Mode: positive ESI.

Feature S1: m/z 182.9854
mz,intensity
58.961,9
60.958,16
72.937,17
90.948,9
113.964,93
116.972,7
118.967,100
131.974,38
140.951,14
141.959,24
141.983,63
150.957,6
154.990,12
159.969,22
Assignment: Likely inorganic or metal-containing ion. Estimated probability 0.80. Retention 244 s.

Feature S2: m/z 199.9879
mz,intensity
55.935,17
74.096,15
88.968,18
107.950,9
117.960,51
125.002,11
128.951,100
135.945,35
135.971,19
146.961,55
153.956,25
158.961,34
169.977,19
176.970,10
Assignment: Likely inorganic or metal-containing ion. Estimated probability 0.80. Retention 247 s.

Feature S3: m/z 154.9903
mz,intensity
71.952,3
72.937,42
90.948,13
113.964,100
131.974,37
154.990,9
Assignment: Likely inorganic or metal-containing ion. Estimated probability 0.80. Retention 236 s.

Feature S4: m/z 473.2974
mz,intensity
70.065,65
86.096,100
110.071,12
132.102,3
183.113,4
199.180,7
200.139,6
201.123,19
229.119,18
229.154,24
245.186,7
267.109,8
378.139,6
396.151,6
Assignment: Likely formula C22H40N4O7 ([M+H]+, ion C22H41N4O7+). Estimated probability 0.78. Retention 219 s.
Annotated peaks: 245.186 C12H25N2O3+; 229.154 C11H21N2O3+; 229.119 C10H17N2O4+; 201.123 C9H17N2O3+; 200.139 C9H18N3O2+; 199.180 C11H23N2O+; 183.113 C9H15N2O2+; 110.071 C5H8N3+; 86.096 C5H12N+; 70.065 C4H8N+

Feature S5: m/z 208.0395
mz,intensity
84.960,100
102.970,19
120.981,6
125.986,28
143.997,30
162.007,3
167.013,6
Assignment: Reads as calcium adduct ion (CaC7H10N3O2+). Estimated probability 0.80. Retention 247 s.

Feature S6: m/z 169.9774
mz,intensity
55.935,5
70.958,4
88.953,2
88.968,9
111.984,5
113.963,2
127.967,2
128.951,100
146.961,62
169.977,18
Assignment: Likely inorganic or metal-containing ion. Estimated probability 0.80. Retention 245 s.

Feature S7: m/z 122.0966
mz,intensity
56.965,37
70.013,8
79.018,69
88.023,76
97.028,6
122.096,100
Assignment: Best ion formula, uncertain: C8H12N+. The call may need more than this one scan. Much of the strong signal is not assigned to this ion. Retention 251 s.

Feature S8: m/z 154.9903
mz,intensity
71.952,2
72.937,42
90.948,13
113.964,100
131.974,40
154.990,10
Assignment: Likely inorganic or metal-containing ion. Estimated probability 0.80. Retention 207 s.

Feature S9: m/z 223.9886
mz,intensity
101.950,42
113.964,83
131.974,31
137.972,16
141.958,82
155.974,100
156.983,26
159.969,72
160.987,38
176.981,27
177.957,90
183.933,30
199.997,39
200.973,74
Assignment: Likely inorganic or metal-containing ion. Estimated probability 0.80. Retention 249 s.

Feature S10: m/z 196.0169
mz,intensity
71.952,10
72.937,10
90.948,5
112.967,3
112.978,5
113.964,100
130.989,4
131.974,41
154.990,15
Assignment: Likely inorganic or metal-containing ion. Estimated probability 0.80. Retention 247 s.

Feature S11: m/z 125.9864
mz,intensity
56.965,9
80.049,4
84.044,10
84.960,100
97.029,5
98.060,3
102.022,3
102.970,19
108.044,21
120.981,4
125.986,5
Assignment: Reads as calcium adduct ion (CaC3H4NO2+). Estimated probability 0.65. Retention 234 s.

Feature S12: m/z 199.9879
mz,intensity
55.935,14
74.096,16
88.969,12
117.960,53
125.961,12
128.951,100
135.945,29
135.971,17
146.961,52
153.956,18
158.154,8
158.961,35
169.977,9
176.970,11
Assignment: Likely inorganic or metal-containing ion. Estimated probability 0.80. Retention 241 s.

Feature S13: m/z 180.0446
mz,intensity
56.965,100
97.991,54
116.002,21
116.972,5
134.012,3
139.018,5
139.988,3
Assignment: Reads as calcium adduct ion (CaC6H10N3O+). Estimated probability 0.94. Retention 234 s.

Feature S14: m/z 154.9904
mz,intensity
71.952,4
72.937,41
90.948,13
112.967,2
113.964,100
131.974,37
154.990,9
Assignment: Likely inorganic or metal-containing ion. Estimated probability 0.80. Retention 247 s.

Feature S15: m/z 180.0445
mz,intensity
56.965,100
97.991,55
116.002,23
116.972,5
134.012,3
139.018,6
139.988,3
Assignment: Reads as calcium adduct ion (CaC6H10N3O+). Estimated probability 0.94. Retention 241 s.

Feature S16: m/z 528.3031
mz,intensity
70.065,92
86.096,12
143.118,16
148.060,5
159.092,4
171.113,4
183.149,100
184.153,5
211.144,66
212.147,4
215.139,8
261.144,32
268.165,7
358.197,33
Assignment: Best ion formula, uncertain: C24H42N5O8+. Estimated probability 0.70. Retention 195 s.
Annotated peaks: 358.197 C16H28N3O6+; 268.165 C13H22N3O3+; 261.144 C11H21N2O5+; 215.139 C10H19N2O3+; 211.144 C11H19N2O2+; 183.149 C10H19N2O+; 159.092 C10H11N2+; 148.060 C5H10NO4+; 143.118 C7H15N2O+; 86.096 C5H12N+; 70.065 C4H8N+

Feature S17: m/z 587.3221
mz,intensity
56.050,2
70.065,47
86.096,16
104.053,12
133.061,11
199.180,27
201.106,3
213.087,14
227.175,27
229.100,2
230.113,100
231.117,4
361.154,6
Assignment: Likely formula C26H46N6O7S ([M+H]+, ion C26H47N6O7S+). Estimated probability 0.77. Retention 194 s.
Structure candidates for C26H46N6O7S [M+H]+, most likely first: CSCCC(NC(=O)C(CC(C)C)NC(=O)C(N)CC(C)C)C(=O)N1CCCC1C(=O)NC(CC(N)=O)C(=O)O (in silico) 0.15; not listed 0.85
Annotated peaks: 361.154 C14H25N4O5S+; 230.113 C9H16N3O4+; 227.175 C12H23N2O2+; 213.087 C9H13N2O4+; 199.180 C11H23N2O+; 133.061 C4H9N2O3+; 104.053 C4H10NS+; 86.096 C5H12N+; 70.065 C4H8N+

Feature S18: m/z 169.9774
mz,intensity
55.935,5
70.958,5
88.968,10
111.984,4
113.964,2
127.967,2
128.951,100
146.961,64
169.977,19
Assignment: Likely inorganic or metal-containing ion. Estimated probability 0.80. Retention 229 s.

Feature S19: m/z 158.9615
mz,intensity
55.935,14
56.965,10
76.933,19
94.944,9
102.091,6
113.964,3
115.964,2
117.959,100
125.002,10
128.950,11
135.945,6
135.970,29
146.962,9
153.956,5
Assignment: Likely inorganic or metal-containing ion. Estimated probability 0.80. Retention 235 s.

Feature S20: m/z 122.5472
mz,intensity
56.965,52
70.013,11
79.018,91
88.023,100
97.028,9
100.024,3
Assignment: No confident match or formula. Retention 251 s.

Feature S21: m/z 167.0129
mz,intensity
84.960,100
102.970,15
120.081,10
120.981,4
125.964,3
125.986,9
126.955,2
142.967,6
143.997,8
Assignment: Likely inorganic or metal-containing ion. Estimated probability 0.80. Retention 227 s.

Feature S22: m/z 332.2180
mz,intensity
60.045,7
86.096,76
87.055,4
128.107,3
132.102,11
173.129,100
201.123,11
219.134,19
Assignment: [M+H]+ of C15H29N3O5; a weak lead is Ser-Ile-Leu, CCC(C)C(NC(=O)C(N)CO)C(=O)NC(CC(C)C)C(=O)O or something close to it. Likely class: Carboxylic acids and derivatives. Estimated probability 0.51. Retention 194 s.
Structure candidates for C15H29N3O5 [M+H]+, most likely first: Ser-Ile-Ile, CCC(C)C(NC(=O)C(NC(=O)C(N)CO)C(C)CC)C(=O)O 0.16; Ser-Ile-Leu, CCC(C)C(NC(=O)C(N)CO)C(=O)NC(CC(C)C)C(=O)O 0.10; Ser-Leu-Leu, CC(C)CC(NC(=O)C(CC(C)C)NC(=O)C(N)CO)C(=O)O 0.04; Ser-Leu-Ile, CCC(C)C(NC(=O)C(CC(C)C)NC(=O)C(N)CO)C(=O)O 0.04; not listed 0.66
Annotated peaks: 219.134 C9H19N2O4+; 201.123 C9H17N2O3+; 173.129 C8H17N2O2+; 132.102 C6H14NO2+; 86.096 C5H12N+; 60.045 C2H6NO+

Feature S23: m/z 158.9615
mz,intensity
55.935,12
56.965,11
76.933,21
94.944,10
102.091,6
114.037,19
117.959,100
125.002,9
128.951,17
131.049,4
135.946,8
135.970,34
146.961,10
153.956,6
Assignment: Likely inorganic or metal-containing ion. Estimated probability 0.80. Retention 245 s.

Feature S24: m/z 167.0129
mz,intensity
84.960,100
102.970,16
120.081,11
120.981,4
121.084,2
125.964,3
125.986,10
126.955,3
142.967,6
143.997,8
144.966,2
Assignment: Reads as calcium adduct ion (CaC5H7N2O2+). Estimated probability 0.86. Retention 222 s.

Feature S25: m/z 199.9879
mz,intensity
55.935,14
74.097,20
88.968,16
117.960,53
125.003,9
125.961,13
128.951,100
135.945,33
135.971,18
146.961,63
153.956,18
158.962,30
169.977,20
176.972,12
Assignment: Likely inorganic or metal-containing ion. Estimated probability 0.80. Retention 235 s.

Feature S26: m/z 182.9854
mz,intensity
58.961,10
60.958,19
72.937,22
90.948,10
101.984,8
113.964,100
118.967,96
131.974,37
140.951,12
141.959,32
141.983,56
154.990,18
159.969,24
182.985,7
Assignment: Likely inorganic or metal-containing ion. Estimated probability 0.80. Retention 237 s.

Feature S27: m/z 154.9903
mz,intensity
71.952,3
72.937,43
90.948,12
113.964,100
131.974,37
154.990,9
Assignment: Likely inorganic or metal-containing ion. Estimated probability 0.80. Retention 227 s.

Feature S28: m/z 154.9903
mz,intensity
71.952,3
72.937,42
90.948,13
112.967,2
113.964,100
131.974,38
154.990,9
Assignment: Likely inorganic or metal-containing ion. Estimated probability 0.80. Retention 219 s.

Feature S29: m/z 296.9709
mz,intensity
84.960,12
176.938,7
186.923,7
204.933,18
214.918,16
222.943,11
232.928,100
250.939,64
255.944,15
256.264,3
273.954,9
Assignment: Likely inorganic or metal-containing ion. Estimated probability 0.80. Retention 249 s.

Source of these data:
Species named by the depositors: Mammalia
Mass spectrometer: Q Exactive
Sample: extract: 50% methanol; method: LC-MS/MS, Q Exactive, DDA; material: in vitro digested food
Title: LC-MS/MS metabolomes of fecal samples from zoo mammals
